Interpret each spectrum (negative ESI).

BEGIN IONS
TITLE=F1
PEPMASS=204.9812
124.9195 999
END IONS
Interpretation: Reads as inorganic or metal-containing ion. Confidence 0.65. CE 35.

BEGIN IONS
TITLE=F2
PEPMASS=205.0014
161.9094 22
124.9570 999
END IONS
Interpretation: Reads as inorganic or metal-containing ion. Confidence 0.65. CE 35.

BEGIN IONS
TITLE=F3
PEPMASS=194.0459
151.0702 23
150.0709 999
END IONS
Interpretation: Tentative composition C9H8NO4-. Some main peaks are unassigned, so the spectrum may be mixed. CE 35.

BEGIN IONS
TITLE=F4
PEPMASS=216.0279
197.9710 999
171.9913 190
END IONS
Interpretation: Tentative composition C9H7NNaO4-. This ion alone may not settle the call. Some main peaks are unassigned, so the spectrum may be mixed. CE 35.

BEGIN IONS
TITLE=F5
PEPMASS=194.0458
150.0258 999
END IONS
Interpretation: Tentative composition C9H8NO4-. A better scan would help confirm this. Some main peaks are unassigned, so the spectrum may be mixed. CE 35.

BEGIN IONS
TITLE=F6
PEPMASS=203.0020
187.9845 64
187.9738 115
185.1242 23
185.1137 42
184.1017 25
160.0366 47
159.8509 36
159.1184 22
158.1149 162
157.1197 123
139.0369 54
130.0845 68
124.0459 171
108.0195 50
80.9657 269 HO3S- (C7H6O2 lost)
79.9569 999
END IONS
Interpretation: C7H7O5S-; most likely C7H8O5S as [M-H]-. No structure assigned. Confidence 0.89. CE 35.

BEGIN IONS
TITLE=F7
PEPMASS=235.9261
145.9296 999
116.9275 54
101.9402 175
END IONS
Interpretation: Reads as inorganic or metal-containing ion. Confidence 0.65. CE 35.

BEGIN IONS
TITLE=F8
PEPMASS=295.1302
254.1226 97
253.1191 999 C12H17N2O4- (C2H2O lost)
232.9722 25
164.9172 22
124.0401 60 C6H6NO2- (C8H13NO3 lost)
END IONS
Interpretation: C14H19N2O5-; most likely C14H20N2O5 as [M-H]-. No structure assigned. Confidence 0.87. CE 35.
Possible structures for C14H20N2O5 [M-H]- (probability): CC(=O)NC(CCCCn1c(C=O)ccc1CO)C(=O)O (in silico), p=0.10; none of these, p=0.90

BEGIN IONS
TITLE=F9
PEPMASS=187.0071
158.9308 38
142.9369 65
125.0946 59
108.0515 45
80.9656 71 HO3S- (C7H6O lost)
79.9569 999
END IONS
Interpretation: Tentative composition C7H7O4S-. Confidence 0.63. CE 35.

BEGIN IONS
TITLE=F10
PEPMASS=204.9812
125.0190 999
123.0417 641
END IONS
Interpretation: Composition C6H5O6S-; not identified further. A better scan would help confirm this. Some main peaks are unassigned, so the spectrum may be mixed. CE 35.

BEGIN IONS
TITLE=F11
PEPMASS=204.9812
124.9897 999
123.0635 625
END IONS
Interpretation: Composition C6H5O6S-; not identified further. A better scan would help confirm this. Some main peaks are unassigned, so the spectrum may be mixed. CE 35.

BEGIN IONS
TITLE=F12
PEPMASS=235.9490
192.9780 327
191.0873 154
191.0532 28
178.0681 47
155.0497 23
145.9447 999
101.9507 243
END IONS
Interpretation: Reads as inorganic or metal-containing ion. Confidence 0.80. CE 35.

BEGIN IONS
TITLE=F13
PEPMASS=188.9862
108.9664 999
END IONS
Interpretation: Reads as inorganic or metal-containing ion. Confidence 0.65. CE 35.

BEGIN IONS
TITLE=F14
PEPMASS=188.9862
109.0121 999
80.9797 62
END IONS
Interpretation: Tentative composition C6H5O5S-. A better scan would help confirm this. CE 35.

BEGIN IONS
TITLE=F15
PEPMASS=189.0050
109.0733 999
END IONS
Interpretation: Tentative composition C7H7O4S-. The selected precursor is its M+2 isotope peak. CE 35.
